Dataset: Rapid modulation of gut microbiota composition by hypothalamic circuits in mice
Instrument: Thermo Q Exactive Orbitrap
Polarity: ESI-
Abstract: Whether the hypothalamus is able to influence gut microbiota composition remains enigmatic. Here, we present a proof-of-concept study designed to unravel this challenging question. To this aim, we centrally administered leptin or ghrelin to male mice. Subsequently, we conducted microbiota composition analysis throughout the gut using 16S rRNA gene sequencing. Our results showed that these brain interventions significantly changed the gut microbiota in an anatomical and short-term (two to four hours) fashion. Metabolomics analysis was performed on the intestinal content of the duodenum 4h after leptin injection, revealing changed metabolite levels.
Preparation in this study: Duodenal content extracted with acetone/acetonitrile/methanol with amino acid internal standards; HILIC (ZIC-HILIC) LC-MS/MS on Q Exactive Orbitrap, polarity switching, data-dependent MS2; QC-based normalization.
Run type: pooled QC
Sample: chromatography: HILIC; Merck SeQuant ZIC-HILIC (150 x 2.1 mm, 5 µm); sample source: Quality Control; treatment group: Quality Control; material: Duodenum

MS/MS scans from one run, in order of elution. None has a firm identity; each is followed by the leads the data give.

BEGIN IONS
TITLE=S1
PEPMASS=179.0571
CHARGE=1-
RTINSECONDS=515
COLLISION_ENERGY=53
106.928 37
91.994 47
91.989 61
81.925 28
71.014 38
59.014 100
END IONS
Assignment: Best ion formula, uncertain: C6H11O6-.

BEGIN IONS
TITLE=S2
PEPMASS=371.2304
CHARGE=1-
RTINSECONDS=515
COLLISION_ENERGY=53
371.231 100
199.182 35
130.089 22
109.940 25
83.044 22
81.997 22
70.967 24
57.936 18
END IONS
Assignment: Best ion formula, uncertain: C17H31N4O5-. This scan alone may not settle the call.

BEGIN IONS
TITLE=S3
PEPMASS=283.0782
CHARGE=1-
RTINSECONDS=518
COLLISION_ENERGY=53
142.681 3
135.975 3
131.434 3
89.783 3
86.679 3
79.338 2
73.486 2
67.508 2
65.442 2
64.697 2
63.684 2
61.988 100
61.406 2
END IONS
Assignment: Best ion formula, uncertain: C8H15N2O9-. This scan alone may not settle the call. Estimated probability 0.77.

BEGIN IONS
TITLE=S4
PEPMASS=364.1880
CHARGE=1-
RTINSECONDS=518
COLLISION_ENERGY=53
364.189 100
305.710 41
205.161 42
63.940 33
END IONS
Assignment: Ion formula C18H26N3O5-; adduct and structure open. This scan alone may not settle the call.

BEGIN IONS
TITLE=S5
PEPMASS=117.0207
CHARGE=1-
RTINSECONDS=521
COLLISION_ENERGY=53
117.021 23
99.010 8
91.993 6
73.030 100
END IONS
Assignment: Best ion formula, uncertain: C5HN4-. This ion alone may not settle the call.

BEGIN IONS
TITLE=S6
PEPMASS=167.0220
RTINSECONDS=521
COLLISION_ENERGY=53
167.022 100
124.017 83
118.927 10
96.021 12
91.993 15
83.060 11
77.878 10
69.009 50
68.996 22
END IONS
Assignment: Losses from the precursor: HNCO to 124.017.

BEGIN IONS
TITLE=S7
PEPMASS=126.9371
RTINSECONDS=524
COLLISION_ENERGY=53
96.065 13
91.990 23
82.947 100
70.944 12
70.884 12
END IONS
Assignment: Likely inorganic or metal-containing ion. Estimated probability 0.65.

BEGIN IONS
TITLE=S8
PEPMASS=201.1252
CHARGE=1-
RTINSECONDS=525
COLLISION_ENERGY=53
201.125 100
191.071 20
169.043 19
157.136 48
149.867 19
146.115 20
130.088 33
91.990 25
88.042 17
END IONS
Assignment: Best ion formula, uncertain: C9H17N2O3-. This scan alone may not settle the call.

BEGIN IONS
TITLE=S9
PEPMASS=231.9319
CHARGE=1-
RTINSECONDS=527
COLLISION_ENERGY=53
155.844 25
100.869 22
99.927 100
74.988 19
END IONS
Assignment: Likely inorganic or metal-containing ion. Estimated probability 0.65.

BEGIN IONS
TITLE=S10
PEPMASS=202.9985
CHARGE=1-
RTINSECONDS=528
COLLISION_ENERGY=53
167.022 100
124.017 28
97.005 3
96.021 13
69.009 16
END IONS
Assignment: Best ion formula, uncertain: C5H4ClN4O3-. This ion alone may not settle the call.

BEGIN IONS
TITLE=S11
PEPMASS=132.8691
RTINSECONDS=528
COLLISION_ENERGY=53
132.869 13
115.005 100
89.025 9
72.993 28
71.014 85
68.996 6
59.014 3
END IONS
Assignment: No annotation. The spectrum may be mixed.

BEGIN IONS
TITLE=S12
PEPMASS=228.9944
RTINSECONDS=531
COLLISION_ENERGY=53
182.990 8 C3HF6O2- loss of CH2O2
112.987 29
68.996 100 CF3-
END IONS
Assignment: Best ion formula, uncertain: C4H3F6O4-. Estimated probability 0.84.

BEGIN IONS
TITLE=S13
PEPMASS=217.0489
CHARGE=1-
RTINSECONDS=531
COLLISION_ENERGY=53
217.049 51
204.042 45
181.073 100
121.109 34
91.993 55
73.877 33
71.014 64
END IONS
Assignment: Best ion formula, uncertain: C6H14ClO6-. This scan alone may not settle the call.

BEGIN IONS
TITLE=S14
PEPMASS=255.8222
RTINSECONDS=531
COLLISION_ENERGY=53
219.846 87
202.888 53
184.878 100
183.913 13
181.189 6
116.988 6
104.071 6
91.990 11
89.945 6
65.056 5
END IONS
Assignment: Likely inorganic or metal-containing ion. Estimated probability 0.80.

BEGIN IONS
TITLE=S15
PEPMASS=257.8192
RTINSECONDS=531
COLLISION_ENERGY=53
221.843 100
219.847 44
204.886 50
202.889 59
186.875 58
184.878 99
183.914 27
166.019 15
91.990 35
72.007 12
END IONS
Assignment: Likely inorganic or metal-containing ion. Estimated probability 0.80.

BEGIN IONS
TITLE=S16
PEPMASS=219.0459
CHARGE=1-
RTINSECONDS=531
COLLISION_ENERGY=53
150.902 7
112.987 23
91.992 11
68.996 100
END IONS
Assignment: Best ion formula, uncertain: C6H14ClO6-. What was isolated is the M+2 isotope of that ion.

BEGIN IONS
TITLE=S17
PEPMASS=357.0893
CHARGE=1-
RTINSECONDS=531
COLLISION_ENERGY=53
357.090 6 precursor
96.971 12
91.992 3
78.960 100 O3P- metaphosphate
END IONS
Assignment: [M-H]- of C11H23N2O7PS, probably Phosphopantetheine, CC(C)(COP(=O)(O)O)C(O)C(=O)NCCC(=O)NCCS. Likely class: Organic phosphoric acids and derivatives. Estimated probability 0.79.
Chance of each structure for C11H23N2O7PS [M-H]-: Phosphopantetheine, CC(C)(COP(=O)(O)O)C(O)C(=O)NCCC(=O)NCCS (0.79); other (0.21)

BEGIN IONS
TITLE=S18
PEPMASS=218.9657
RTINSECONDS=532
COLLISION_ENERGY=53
135.381 9
129.708 7
112.987 29
91.993 12
68.996 100 CF3-
64.777 7
62.535 7
55.089 6
51.426 6
51.184 7
END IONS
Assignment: Best ion formula, uncertain: C3H2ClF6O2-. Estimated probability 0.84. The spectrum may be mixed.

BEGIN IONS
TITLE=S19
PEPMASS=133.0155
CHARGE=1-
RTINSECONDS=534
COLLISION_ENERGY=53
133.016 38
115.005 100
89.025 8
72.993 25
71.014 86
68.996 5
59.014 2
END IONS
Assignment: Best ion formula, uncertain: C5HN4O-. This scan alone may not settle the call.

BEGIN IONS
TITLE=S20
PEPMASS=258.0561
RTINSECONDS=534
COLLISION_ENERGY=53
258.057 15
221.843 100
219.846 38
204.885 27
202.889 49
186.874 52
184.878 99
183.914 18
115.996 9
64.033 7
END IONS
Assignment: Likely inorganic or metal-containing ion. Estimated probability 0.80.

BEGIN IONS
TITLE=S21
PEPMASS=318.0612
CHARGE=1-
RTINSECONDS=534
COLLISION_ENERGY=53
282.085 36 C10H12N5O5- loss of HCl
267.302 4
179.201 4
168.853 3
150.043 100 C4H9ClN3O-
133.017 76 C4H6ClN2O-
126.032 35 C3H9ClNO2-
108.022 32 C3H7ClNO-
107.038 12 C3H8ClN2-
91.992 6
78.010 3
76.016 3
74.987 3
70.960 3
66.010 28
65.999 9 C3NO-
58.078 3
END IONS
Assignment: [M+Cl]- of C10H13N5O5, probably Guanosine, Nc1nc2c(ncn2C2OC(CO)C(O)C2O)c(=O)[nH]1. Likely class: Purine nucleosides. Estimated probability 0.84.
Chance of each structure for C10H13N5O5 [M+Cl]-: Guanosine, Nc1nc2c(ncn2C2OC(CO)C(O)C2O)c(=O)[nH]1 (0.84); 7-beta-Ribofuranosylguanine, Nc1nc2ncn(C3OC(CO)C(O)C3O)c2c(=O)[nH]1 (0.03); other (0.13)

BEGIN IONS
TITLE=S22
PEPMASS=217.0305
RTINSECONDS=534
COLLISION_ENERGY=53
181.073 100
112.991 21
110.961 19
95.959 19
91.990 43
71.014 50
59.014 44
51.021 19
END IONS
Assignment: Unknown. The spectrum may be mixed.
